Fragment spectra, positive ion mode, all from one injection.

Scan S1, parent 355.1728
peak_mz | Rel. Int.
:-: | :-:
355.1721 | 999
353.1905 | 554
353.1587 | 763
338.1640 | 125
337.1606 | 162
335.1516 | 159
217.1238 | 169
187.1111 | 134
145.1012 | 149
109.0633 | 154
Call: Best ion formula, uncertain: C16H28NaO7+. A better scan would help confirm this. Retention time: 179 s.

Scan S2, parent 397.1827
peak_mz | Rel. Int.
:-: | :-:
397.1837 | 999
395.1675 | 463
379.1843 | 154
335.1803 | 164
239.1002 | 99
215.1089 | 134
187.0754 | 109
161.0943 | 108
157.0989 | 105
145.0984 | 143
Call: Best ion formula, uncertain: C20H29O8+. A better scan would help confirm this. Retention time: 178 s.

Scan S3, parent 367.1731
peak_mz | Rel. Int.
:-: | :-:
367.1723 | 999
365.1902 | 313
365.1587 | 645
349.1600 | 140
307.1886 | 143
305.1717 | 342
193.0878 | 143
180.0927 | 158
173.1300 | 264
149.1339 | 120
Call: Unassigned. Retention time: 184 s.

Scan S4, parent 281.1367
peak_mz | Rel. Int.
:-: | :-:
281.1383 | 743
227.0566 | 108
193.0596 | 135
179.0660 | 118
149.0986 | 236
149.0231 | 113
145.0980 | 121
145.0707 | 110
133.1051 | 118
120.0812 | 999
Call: Small ions: 120.0812 C8H10N+. Retention time: 161 s.

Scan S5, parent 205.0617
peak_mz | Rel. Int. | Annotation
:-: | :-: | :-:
205.0609 | 999 | C10H9N2O3+ precursor
188.0513 | 84 | 
187.0511 | 570 | 
186.0509 | 111 | 
170.0227 | 455 | 
158.0592 | 52 | 
145.0395 | 51 | C8H5N2O+ loss of C2H4O2
143.0602 | 372 | C9H7N2+ loss of CH2O3
133.1013 | 58 | 
120.0444 | 109 | C7H6NO+ loss of C3H3NO2
Call: Ion C10H9N2O3+, likely [M+H]+ of C10H8N2O3; structure open. A better scan would help confirm this. Retention time: 189 s.

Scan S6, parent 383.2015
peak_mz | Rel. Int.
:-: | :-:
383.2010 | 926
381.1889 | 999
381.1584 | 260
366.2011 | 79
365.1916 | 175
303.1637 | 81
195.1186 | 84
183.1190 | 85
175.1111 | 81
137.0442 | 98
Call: Precursor loses H2O to 365.1916. Retention time: 180 s.

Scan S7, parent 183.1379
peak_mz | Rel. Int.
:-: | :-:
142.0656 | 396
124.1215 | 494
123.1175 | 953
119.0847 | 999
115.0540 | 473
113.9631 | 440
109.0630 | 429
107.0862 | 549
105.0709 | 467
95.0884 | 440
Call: Ion C11H19O2+, likely [M+H]+ of C11H18O2; structure open. Retention time: 170 s.

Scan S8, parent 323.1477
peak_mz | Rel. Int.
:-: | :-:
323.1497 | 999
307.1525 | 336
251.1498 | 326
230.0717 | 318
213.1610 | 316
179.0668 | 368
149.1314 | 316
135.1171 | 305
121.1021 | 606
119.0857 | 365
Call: Best ion formula, uncertain: C17H23O6+. Much of the strong signal is not assigned to this ion. Retention time: 178 s.

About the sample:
Sample origin: Atta texana
Instrument: maXis
Sample metadata: material: fungus garden; method: C18 reversed phase LC, maXis Q-TOF, ESI positive; extract: dichloromethane-methanol (2:1); setting: fungus garden layer B
Title: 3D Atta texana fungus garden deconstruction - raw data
